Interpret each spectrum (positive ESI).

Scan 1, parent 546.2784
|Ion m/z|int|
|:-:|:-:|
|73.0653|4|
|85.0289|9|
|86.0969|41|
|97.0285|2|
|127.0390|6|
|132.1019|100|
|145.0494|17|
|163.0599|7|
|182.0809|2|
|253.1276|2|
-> Small ions: 86.0969 C5H12N+, 85.0289 C4H5O2+. RT 115 s.

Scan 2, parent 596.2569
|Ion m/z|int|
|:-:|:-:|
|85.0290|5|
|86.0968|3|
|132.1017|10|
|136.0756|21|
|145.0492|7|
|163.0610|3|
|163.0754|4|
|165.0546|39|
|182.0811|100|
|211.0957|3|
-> Small ions: 85.0290 C4H5O2+. Formula candidates: C25H42NO15+, score 0.49. RT 115 s.

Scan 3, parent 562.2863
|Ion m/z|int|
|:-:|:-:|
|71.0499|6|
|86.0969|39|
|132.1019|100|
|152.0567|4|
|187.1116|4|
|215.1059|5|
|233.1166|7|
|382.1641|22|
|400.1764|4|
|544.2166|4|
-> Small ions: 86.0969 C5H12N+, 71.0499 C4H7O+. RT 116 s.

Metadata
Source: Platycodon grandiflorus
MS platform: Orbitrap Fusion
Sample metadata: material: leaf; setting: botanical garden, adult live plants
Data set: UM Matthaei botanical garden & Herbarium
